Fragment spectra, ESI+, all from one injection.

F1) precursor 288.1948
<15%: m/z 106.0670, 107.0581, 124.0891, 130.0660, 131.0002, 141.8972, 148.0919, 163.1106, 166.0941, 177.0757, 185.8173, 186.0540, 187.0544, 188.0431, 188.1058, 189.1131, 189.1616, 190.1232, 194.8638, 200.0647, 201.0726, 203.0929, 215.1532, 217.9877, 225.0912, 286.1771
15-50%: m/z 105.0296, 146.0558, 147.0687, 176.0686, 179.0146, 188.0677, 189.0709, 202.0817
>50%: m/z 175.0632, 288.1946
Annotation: Best ion formula, uncertain: C18H26NO2+. Much of the strong signal is not assigned to this ion. Elutes at 9.7 min.

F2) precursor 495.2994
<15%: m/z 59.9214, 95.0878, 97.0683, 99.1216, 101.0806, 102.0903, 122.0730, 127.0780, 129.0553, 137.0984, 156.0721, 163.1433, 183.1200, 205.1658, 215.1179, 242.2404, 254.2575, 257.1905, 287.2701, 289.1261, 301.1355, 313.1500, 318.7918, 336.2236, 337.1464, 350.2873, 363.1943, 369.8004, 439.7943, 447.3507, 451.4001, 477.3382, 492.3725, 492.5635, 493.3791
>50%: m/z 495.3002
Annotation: Best ion formula, uncertain: C31H40N2NaO2+. This ion alone may not settle the call. Elutes at 10.0 min.

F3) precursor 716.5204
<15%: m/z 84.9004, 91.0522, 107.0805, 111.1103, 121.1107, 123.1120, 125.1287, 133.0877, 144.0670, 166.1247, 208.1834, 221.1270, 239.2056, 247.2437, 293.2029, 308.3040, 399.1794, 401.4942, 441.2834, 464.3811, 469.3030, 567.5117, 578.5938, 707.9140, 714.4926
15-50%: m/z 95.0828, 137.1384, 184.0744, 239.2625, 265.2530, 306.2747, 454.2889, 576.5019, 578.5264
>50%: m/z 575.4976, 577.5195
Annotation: Best ion formula, uncertain: C39H75NO8P+. Elutes at 10.5 min.

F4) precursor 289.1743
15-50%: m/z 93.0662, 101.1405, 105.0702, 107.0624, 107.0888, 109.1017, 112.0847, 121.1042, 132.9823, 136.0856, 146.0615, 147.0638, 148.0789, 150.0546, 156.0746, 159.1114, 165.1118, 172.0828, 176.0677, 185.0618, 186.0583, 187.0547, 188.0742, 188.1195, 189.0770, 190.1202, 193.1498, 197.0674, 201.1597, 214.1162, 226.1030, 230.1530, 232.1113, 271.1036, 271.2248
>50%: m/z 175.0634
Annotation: By mass alone: 109.1017 C8H13+, 105.0702 C8H9+. Elutes at 11.5 min.

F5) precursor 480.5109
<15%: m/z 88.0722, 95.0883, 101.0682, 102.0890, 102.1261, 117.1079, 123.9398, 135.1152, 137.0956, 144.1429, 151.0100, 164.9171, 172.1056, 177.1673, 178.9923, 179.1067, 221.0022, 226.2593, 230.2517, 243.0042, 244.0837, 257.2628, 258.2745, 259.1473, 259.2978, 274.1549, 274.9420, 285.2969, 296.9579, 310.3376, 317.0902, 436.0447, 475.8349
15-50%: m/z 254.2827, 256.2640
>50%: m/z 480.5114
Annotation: Best ion formula, uncertain: C32H66NO+. This scan alone may not settle the call. Elutes at 13.1 min.

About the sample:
Source: Pseudomonas aeruginosa
Acquired on: maXis
Study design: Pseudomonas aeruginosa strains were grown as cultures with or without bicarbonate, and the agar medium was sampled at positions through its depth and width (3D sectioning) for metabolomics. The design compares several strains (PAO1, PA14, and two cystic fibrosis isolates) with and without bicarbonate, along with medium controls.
Strain: PACF09
Treatment: bicarbonate
Dataset: Bicarbonate and Pseudomonas 3D
